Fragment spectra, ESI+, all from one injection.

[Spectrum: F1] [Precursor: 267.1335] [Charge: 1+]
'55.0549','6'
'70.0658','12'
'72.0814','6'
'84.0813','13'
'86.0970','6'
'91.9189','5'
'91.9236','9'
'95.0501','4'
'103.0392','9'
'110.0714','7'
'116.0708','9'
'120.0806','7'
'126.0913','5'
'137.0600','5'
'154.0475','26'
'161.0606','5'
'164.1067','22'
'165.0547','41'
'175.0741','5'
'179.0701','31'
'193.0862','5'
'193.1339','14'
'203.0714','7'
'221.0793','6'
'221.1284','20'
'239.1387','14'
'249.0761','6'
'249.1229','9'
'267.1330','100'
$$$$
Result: C13H19N2O4+; most likely C13H18N2O4 as [M+H]+. No structure assigned. It comes off at 2.4 min.
Assigned peaks: 55.0549 C4H7+ | 70.0658 C4H8N+ | 72.0814 C4H10N+ | 84.0813 C5H10N+ | 86.0970 C5H12N+ | 95.0501 C6H7O+ | 103.0392 C4H7O3+ | 116.0708 C5H10NO2+ | 120.0806 C8H10N+ | 126.0913 C7H12NO+ | 137.0600 C8H9O2+ | 161.0606 C10H9O2+ | 164.1067 C10H14NO+ | 165.0547 C9H9O3+ | 179.0701 C10H11O3+ (C3H8N2O lost) | 193.0862 C11H13O3+ (C2H6N2O lost) | 193.1339 C11H17N2O+ (C2H2O3 lost) | 203.0714 C12H11O3+ (CH8N2O lost) | 221.1284 C12H17N2O2+ (CH2O2 lost) | 239.1387 C12H19N2O3+ (CO lost) | 249.1229 C13H17N2O3+ (H2O lost) | 267.1330 precursor

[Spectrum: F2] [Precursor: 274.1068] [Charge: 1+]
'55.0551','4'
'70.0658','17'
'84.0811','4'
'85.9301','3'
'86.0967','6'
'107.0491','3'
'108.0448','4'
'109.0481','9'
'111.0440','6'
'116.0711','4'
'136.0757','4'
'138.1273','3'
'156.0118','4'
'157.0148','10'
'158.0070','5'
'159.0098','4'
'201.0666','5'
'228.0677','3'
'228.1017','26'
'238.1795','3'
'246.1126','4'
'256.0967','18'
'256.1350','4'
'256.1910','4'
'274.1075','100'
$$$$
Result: Tentative composition C15H16NO4+. It comes off at 2.5 min.
Assigned peaks: 55.0551 C4H7+ | 70.0658 C4H8N+ | 84.0811 C5H10N+ | 107.0491 C7H7O+ | 108.0448 C6H6NO+ | 111.0440 C6H7O2+ | 116.0711 C5H10NO2+ | 136.0757 C8H10NO+ | 228.1017 C14H14NO2+ (CH2O2 lost) | 246.1126 C14H16NO3+ (CO lost) | 256.0967 C15H14NO3+ (H2O lost) | 274.1075 precursor

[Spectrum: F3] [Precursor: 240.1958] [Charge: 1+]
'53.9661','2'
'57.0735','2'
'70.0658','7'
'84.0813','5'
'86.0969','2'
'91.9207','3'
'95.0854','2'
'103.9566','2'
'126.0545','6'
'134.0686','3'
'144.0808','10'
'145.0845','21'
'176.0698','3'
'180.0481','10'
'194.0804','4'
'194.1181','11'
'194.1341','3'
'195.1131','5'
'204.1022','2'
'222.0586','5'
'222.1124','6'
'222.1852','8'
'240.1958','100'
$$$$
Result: Tentative composition C14H26NO2+. It comes off at 2.5 min.

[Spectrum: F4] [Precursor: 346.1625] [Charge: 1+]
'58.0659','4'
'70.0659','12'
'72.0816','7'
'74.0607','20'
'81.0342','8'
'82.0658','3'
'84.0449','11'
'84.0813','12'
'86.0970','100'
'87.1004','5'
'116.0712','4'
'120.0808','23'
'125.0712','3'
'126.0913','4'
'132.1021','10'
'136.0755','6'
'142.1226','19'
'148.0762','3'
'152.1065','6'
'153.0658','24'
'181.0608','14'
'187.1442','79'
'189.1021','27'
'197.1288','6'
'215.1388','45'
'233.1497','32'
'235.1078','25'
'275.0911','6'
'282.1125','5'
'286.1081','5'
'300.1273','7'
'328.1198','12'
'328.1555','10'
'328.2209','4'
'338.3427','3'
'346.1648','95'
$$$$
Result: Tentative composition C17H25NNaO5+. Another ion of the same compound would help confirm this. It comes off at 2.5 min.

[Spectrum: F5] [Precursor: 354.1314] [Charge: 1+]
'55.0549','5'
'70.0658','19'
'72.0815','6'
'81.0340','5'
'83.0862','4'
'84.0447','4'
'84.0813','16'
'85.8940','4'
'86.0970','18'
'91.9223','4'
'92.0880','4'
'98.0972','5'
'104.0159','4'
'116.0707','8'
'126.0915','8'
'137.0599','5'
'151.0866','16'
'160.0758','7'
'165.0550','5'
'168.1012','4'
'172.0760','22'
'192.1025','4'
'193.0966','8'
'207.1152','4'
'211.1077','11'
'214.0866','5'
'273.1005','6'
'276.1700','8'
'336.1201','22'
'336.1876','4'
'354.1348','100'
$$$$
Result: Tentative composition C14H29NO3PS2+. It comes off at 2.6 min.

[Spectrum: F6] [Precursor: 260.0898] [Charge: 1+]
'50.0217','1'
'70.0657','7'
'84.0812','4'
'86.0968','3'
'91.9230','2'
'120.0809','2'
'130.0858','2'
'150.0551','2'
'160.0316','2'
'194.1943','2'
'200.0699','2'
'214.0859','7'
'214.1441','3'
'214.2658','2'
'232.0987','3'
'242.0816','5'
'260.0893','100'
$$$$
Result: Ion formula C12H15NNaO4+; adduct and structure open. Another ion of the same compound would help confirm this. It comes off at 2.7 min.

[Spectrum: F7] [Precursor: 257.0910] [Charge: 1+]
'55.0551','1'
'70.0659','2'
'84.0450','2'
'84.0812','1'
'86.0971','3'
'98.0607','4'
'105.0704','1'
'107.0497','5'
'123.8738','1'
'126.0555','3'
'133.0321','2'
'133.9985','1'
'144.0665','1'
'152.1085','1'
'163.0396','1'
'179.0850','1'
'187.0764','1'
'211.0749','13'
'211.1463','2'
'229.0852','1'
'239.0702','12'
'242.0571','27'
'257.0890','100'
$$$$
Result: Small ions: 126.0555 C6H8NO2+, 107.0497 C7H7O+, 98.0607 C5H8NO+, 86.0971 C5H12N+, 84.0450 C4H6NO+. It comes off at 2.7 min.

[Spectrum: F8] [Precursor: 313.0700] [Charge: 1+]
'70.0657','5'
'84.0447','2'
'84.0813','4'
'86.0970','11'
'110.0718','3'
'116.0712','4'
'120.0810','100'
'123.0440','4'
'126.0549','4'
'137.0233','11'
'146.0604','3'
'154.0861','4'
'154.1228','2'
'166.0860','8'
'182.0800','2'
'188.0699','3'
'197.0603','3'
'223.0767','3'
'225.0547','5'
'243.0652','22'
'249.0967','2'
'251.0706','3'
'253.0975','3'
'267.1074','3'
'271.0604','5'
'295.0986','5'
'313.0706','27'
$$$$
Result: Small ions: 120.0810 C8H10N+, 86.0970 C5H12N+. Possible markers: 120.0810 (phenylalanine immonium). Ranked ion formulas (unconfirmed): C9H17N2O8S+ (score 0.48, explains 83%). It comes off at 2.7 min.

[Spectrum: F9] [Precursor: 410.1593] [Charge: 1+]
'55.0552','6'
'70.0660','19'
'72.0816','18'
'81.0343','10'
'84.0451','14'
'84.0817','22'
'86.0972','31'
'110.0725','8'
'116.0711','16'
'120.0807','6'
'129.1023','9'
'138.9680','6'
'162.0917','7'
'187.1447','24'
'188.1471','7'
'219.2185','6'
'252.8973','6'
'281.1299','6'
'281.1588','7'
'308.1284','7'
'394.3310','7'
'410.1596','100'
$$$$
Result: Small ions: 129.1023 C6H13N2O+, 120.0807 C8H10N+, 116.0711 C5H10NO2+, 86.0972 C5H12N+, 84.0451 C4H6NO+. Possible markers: 120.0807 (phenylalanine immonium), 86.0972 (leucine or isoleucine immonium), 84.0451 (glutamate or glutamine fragment). It comes off at 2.7 min.

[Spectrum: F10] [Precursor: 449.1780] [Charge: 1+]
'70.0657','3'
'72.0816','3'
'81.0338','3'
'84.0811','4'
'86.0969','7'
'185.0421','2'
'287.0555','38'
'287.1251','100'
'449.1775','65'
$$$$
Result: C21H30NaO9+; most likely C21H30O9 as [M+Na]+. No structure assigned. It comes off at 2.8 min.
Assigned peaks: 287.1251 C15H20NaO4+ | 449.1775 precursor

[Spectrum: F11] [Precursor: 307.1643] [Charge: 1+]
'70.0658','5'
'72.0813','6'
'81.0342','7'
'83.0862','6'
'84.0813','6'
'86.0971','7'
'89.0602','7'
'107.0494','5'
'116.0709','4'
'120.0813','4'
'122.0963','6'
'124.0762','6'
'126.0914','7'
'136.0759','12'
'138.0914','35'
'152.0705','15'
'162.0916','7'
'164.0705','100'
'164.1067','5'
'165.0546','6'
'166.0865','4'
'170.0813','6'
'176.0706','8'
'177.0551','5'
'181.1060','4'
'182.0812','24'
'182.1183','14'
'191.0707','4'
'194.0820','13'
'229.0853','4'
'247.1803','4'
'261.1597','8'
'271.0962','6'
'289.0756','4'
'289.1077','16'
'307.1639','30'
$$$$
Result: Tentative composition C16H23N2O4+. A better scan would help confirm this. It comes off at 2.8 min.
Assigned peaks: 70.0658 C4H8N+ | 72.0813 C4H10N+ | 81.0342 C5H5O+ | 83.0862 C6H11+ | 84.0813 C5H10N+ | 86.0971 C5H12N+ | 107.0494 C7H7O+ | 116.0709 C5H10NO2+ | 122.0963 C8H12N+ | 124.0762 C7H10NO+ | 126.0914 C7H12NO+ | 136.0759 C8H10NO+ | 138.0914 C8H12NO+ | 152.0705 C8H10NO2+ | 162.0916 C10H12NO+ | 164.0705 C9H10NO2+ | 164.1067 C10H14NO+ | 165.0546 C9H9O3+ | 166.0865 C9H12NO2+ | 170.0813 C8H12NO3+ | 176.0706 C10H10NO2+ | 177.0551 C10H9O3+ | 182.0812 C9H12NO3+ | 182.1183 C10H16NO2+ | 191.0707 C11H11O3+ | 194.0820 C10H12NO3+ | 229.0853 C14H13O3+ (C2H10N2O lost) | 261.1597 C15H21N2O2+ (CH2O2 lost) | 307.1639 precursor

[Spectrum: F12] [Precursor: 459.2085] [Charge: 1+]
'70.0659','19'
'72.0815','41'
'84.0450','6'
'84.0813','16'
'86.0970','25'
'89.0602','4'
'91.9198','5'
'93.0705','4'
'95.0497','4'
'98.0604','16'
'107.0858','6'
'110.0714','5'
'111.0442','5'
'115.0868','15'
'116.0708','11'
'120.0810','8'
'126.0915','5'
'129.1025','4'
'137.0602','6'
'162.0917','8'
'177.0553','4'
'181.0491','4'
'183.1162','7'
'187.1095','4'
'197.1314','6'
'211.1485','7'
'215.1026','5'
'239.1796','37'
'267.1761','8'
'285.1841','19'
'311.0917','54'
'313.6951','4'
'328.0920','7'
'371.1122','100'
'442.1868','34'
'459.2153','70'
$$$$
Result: Small ions: 137.0602 C8H9O2+, 126.0915 C7H12NO+, 120.0810 C8H10N+, 116.0708 C5H10NO2+, 115.0868 C5H11N2O+, 110.0714 C5H8N3+, 107.0858 C8H11+, 98.0604 C5H8NO+, 86.0970 C5H12N+, 84.0813 C5H10N+, 84.0450 C4H6NO+, 72.0815 C4H10N+. Possible markers: 86.0970 (leucine or isoleucine immonium), 84.0813 (lysine or pipecolate immonium). It comes off at 2.8 min.

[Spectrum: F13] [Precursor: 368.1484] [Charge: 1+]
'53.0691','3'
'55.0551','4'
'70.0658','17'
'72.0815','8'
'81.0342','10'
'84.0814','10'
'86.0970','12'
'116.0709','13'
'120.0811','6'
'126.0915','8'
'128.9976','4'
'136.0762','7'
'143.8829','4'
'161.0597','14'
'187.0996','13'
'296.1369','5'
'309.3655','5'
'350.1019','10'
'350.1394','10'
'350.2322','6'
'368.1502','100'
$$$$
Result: Neutral losses: H2O to 350.1394. Ranked ion formulas (unconfirmed): C21H22NO5+ (score 0.85, explains 68%); C13H26N3O7S+ (score 0.12, explains 68%). The first would be C21H21NO5 as [M+H]+. Assuming C21H22NO5+: fragment formulas: 350.1394 C21H20NO4+, 161.0597 C10H9O2+, 136.0762 C8H10NO+, 126.0915 C7H12NO+, 120.0811 C8H10N+, 116.0709 C5H10NO2+, 86.0970 C5H12N+, 84.0814 C5H10N+, 81.0342 C5H5O+, 72.0815 C4H10N+, 70.0658 C4H8N+, 55.0551 C4H7+. It comes off at 2.8 min.

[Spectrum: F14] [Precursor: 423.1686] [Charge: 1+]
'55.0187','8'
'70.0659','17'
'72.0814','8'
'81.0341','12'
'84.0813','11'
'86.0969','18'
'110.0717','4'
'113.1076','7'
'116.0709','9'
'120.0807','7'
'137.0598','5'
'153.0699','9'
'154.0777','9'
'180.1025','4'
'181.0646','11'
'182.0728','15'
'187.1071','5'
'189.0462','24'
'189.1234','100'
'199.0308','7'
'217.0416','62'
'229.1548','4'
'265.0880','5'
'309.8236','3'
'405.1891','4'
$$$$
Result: Small ions: 120.0807 C8H10N+, 116.0709 C5H10NO2+, 113.1076 C6H13N2+, 86.0969 C5H12N+, 84.0813 C5H10N+, 81.0341 C5H5O+, 72.0814 C4H10N+. Possible markers: 86.0969 (leucine or isoleucine immonium). It comes off at 2.9 min.

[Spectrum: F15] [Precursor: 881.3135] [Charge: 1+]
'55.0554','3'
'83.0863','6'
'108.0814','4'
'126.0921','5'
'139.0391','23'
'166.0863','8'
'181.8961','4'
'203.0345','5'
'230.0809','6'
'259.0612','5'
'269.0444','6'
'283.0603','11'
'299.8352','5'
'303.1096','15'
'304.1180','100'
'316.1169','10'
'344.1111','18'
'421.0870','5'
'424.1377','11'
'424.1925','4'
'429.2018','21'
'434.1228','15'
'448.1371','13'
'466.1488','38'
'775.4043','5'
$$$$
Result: Small ions: 139.0391 C7H7O3+, 126.0921 C7H12NO+, 83.0863 C6H11+. It comes off at 2.9 min.

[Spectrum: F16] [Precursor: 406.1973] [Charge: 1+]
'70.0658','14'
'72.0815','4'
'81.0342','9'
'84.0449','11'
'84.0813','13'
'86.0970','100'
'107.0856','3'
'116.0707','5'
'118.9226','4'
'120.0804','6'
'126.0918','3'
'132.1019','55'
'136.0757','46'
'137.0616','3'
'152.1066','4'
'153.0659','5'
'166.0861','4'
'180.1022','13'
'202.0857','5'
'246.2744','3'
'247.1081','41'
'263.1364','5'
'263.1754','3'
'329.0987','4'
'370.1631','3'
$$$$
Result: Small ions: 136.0757 C8H10NO+, 132.1019 C6H14NO2+, 120.0804 C8H10N+, 86.0970 C5H12N+, 84.0813 C5H10N+, 84.0449 C4H6NO+, 81.0342 C5H5O+, 70.0658 C4H8N+. Possible markers: 136.0757 (tyrosine immonium), 86.0970 (leucine or isoleucine immonium). Ranked ion formulas (unconfirmed): C20H28N3O6+ (score 0.49, explains 86%). It comes off at 2.9 min.

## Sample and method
Species: Homo sapiens
Instrument: Q Exactive
Extract: methanol-water (1:1)
Clinical group: rheumatoid arthritis
Treatment: anti-inflammatory diet
Method: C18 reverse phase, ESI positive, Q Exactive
Material: feces
Time: visit T1
Project: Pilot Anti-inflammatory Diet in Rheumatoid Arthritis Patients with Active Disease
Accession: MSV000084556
